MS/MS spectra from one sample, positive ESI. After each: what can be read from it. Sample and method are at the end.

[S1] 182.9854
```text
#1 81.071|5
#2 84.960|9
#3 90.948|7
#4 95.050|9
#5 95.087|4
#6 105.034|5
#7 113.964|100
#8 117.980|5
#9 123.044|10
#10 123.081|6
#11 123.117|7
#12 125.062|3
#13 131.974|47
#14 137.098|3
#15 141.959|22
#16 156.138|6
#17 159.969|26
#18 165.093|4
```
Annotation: Reads as iron adduct ion (FeC5H7N2O2+). A better scan would help confirm this. (p = 0.92). Retention 3.2 min.

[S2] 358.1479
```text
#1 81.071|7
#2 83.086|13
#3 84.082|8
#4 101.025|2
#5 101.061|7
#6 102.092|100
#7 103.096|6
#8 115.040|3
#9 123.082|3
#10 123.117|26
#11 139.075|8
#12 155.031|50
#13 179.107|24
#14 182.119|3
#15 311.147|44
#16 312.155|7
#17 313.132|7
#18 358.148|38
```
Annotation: Low-mass fragments fit 102.092 C5H12NO+, 83.086 C6H11+. Formula candidates: C14H25NNaO8+ 0.13. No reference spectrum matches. Retention 3.1 min.

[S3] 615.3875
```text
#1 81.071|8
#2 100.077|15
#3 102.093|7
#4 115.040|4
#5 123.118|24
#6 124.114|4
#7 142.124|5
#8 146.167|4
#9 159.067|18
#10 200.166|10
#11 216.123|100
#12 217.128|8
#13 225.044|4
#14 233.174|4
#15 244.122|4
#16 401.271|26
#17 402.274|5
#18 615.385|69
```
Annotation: Low-mass fragments fit 159.067 C8H7N4+, 81.071 C6H9+. Formula: undetermined. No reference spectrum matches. Retention 3.1 min.

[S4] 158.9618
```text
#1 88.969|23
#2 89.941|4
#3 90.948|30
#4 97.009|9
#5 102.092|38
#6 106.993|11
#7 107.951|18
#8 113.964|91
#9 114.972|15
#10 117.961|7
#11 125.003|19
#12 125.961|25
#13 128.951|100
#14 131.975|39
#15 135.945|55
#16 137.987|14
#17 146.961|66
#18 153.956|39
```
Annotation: Reads as inorganic or metal-containing ion. (p = 0.80). Retention 3.2 min.

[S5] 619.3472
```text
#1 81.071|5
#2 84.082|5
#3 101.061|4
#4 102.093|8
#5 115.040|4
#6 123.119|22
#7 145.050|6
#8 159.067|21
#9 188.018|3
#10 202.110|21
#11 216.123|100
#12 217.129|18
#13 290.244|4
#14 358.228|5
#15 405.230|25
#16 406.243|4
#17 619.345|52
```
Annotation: Low-mass fragments fit 102.093 C5H12NO+, 81.071 C6H9+. Formula: undetermined. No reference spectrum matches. Retention 3.2 min.

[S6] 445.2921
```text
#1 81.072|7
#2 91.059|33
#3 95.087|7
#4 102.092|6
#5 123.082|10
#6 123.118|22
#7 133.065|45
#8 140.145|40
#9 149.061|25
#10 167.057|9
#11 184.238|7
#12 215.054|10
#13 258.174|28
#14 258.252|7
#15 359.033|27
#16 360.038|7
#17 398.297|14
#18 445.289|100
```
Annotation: Low-mass fragments fit 123.082 C8H11O+, 102.092 C5H12NO+. Formula: undetermined. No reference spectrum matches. Retention 3.1 min.

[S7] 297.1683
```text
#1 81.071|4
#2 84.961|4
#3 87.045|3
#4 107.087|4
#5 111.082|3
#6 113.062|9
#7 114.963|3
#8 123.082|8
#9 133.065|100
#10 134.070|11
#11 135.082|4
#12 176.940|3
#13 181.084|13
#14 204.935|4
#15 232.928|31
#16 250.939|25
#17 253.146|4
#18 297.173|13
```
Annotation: Reads as inorganic or metal-containing ion. A better scan would help confirm this. (p = 0.76). Retention 3.2 min.

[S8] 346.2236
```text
#1 81.071|24
#2 84.082|6
#3 97.066|17 (C6H9O+)
#4 99.045|14 (C5H7O2+)
#5 99.082|19
#6 102.093|27
#7 107.087|8
#8 111.082|6 (C7H11O+)
#9 123.082|8 (C8H11O+)
#10 123.119|36
#11 125.097|8 (C8H13O+)
#12 139.113|7 (C9H15O+)
#13 145.051|10 (C6H9O4+)
#14 163.114|6
#15 168.102|100 (C9H14NO2+)
#16 169.106|33
#17 202.107|39 (C9H16NO4+)
#18 346.227|24 (C17H32NO6+ precursor)
```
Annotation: The ion is C17H32NO6+. A better scan would help confirm this. (p = 0.95). Retention 3.2 min.

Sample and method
Listed for the study as a whole: Homo sapiens, environmental samples
Mass spectrometer: Orbitrap (Q-Exactive)
Preparation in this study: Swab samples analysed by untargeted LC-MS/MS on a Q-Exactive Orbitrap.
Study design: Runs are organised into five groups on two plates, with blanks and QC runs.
Run details: material: swab
